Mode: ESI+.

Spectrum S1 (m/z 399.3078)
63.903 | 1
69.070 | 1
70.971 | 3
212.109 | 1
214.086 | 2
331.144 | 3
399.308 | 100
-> Ion formula C21H44NaO5+; adduct and structure open. This ion alone may not settle the call. It comes off at 18.4 min.

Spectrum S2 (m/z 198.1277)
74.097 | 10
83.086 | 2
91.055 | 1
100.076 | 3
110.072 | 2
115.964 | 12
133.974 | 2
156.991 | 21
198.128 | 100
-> Ion formula probably C14H16N+. The call may need more than this one scan. It comes off at 18.4 min.

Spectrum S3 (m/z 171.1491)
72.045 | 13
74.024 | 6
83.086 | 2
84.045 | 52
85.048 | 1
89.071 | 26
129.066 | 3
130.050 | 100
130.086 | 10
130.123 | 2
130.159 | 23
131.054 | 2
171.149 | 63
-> Ion formula probably C9H19N2O+. It comes off at 18.4 min.

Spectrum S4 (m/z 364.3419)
50.074 | 5
57.071 | 10 "C4H9+"
62.048 | 5
70.880 | 10
70.884 | 17
71.086 | 8 "C5H11+"
86.984 | 4
89.060 | 72
130.086 | 9
133.086 | 19
151.097 | 100 "C6H15O4+"
220.762 | 5
224.275 | 6
282.055 | 5
305.208 | 5
-> Ion C20H46NO4+, likely [M+NH4]+ of C20H42O4; structure open. Estimated probability 0.76. It comes off at 18.4 min.
Candidates for C20H42O4 [M+NH4]+, with the chance of each: 2-[2-(2-tetradecoxyethoxy)ethoxy]ethanol, CCCCCCCCCCCCCCOCCOCCOCCO (51%); 2-[2-(2-tetradecan-2-yloxyethoxy)ethoxy]ethanol, CCCCCCCCCCCCC(C)OCCOCCOCCO (5%); not listed (44%)

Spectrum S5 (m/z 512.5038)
75.884 | 5
78.970 | 5
89.060 | 30
133.086 | 24
199.053 | 7
228.232 | 6 "C14H30NO+"
241.846 | 6
256.263 | 33 "C16H34NO+"
283.263 | 45 "C18H35O2+"
316.852 | 6
327.199 | 10
340.973 | 6
512.503 | 100 "C32H66NO3+ precursor"
-> Ion formula probably C32H66NO3+. Estimated probability 0.62. It comes off at 18.4 min.

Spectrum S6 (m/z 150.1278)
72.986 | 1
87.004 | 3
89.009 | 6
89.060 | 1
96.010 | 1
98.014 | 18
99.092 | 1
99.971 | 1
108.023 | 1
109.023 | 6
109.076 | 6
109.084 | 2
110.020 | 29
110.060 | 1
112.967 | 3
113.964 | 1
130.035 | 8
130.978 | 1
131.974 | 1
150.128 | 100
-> Ion formula probably C10H16N+. The call may need more than this one scan. It comes off at 18.5 min.

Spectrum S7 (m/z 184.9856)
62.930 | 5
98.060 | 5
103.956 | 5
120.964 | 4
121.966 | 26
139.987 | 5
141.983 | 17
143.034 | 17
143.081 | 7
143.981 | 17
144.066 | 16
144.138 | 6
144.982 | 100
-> Unassigned. It comes off at 18.5 min.

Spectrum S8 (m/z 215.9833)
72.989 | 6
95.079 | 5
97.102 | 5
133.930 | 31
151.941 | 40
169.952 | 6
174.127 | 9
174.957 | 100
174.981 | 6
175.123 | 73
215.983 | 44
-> Reads as inorganic or metal-containing ion. Estimated probability 0.80. It comes off at 18.5 min.

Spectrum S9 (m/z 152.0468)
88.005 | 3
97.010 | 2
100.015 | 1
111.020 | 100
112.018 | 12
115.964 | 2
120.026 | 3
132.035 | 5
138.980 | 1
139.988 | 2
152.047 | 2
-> Candidate ion formulas, none certain: C4H11NO3P+ (score 0.27, explains 44%). It comes off at 18.6 min.

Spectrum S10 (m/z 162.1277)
71.888 | 1
80.948 | 2
97.061 | 1
105.070 | 2
122.097 | 79 "C8H12N+"
162.128 | 100 "C11H16N+ precursor"
-> Ion C11H16N+, likely [M+H]+ of C11H15N; structure open. Estimated probability 0.89. It comes off at 18.7 min.
Candidates for C11H15N [M+H]+, with the chance of each: 5-methyl-N-[(Z)-prop-1-enyl]cyclohepta-2,4-dien-1-imine, CC=CN=C1C=CC=C(C)CC1 (10%); C=NC1=C(C=CC)CCCC1=C (5%); not listed (85%)

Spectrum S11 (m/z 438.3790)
83.975 | 6
89.060 | 79
107.115 | 6
122.967 | 6
130.087 | 10
133.086 | 67
239.148 | 100 "C10H23O6+"
262.743 | 7
-> Ion C23H52NO6+, likely [M+NH4]+ of C23H48O6; structure open. Likely class: Organooxygen compounds. Estimated probability 0.87. It comes off at 18.7 min.
Candidates for C23H48O6 [M+NH4]+, with the chance of each: 2-[2-[2-[2-(2-tridecoxyethoxy)ethoxy]ethoxy]ethoxy]ethanol, CCCCCCCCCCCCCOCCOCCOCCOCCOCCO (20%); CCCCCCCCCCCC(C)OCCOCCOCCOCCOCCO (in silico) (11%); not listed (69%)

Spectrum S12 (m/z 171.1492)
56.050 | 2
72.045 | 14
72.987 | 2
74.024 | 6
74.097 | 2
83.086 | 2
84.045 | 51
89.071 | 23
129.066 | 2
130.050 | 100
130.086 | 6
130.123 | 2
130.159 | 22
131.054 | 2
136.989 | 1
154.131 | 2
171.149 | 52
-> Ion formula probably C9H19N2O+. It comes off at 18.8 min.

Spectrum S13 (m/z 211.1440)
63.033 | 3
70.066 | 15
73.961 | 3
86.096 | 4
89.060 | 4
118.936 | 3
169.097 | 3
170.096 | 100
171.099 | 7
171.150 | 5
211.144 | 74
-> Ion formula C11H19N2O2+; adduct and structure open. Much of the strong signal is not assigned to this ion. It comes off at 18.8 min.

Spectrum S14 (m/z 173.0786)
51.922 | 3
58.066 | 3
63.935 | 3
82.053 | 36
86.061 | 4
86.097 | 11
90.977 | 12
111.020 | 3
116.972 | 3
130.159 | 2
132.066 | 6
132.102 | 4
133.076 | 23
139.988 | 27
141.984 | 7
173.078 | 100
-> Fragments with one fitting formula: 132.066 C5H10NO3+. It comes off at 18.8 min.

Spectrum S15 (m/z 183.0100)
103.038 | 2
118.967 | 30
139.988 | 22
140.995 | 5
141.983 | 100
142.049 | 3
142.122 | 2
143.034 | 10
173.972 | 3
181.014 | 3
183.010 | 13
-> Reads as inorganic or metal-containing ion. Estimated probability 0.80. It comes off at 18.8 min.

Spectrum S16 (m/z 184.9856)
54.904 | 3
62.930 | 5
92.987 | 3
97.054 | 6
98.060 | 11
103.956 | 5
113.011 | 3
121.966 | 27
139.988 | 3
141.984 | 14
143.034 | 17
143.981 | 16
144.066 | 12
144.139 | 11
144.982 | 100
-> Reads as inorganic or metal-containing ion. Estimated probability 0.80. It comes off at 18.9 min.

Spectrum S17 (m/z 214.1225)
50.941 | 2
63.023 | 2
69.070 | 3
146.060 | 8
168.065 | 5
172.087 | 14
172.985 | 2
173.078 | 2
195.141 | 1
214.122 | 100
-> Ion formula C14H16NO+; adduct and structure open. It comes off at 18.9 min.

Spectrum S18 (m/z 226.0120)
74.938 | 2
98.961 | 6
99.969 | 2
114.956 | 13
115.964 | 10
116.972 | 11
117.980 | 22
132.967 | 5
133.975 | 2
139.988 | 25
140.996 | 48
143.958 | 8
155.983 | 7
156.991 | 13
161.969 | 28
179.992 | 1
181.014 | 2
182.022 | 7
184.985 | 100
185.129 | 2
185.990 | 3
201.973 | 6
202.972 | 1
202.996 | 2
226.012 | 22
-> Reads as inorganic or metal-containing ion. Estimated probability 0.80. It comes off at 18.9 min.

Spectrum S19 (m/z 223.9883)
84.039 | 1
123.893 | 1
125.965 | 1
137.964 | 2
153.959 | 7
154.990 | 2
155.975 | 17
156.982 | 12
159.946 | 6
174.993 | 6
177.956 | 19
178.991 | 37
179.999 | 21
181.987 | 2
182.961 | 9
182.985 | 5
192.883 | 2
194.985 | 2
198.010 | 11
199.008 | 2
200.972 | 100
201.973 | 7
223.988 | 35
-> Reads as inorganic or metal-containing ion. Estimated probability 0.80. It comes off at 19.0 min.

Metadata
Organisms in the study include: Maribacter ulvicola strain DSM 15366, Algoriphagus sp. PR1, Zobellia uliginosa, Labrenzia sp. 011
Preparation in this study: Cultures in marine broth; SPE extraction eluted with 20, 50 and 100% methanol; analysed by high-resolution ESI LC-MS/MS.
Study design: Marine bacteria were cultured in marine broth and extracted by solid-phase extraction with stepwise methanol elution (20, 50, 100%). The data are for metabolite profiling of the extracts, with no defined comparison.
Extract: SPE with methanol steps (20, 50, 100%)
Medium: marine broth
Title: SPE extracts of four marine bacteria cultured in marine broth
Accession: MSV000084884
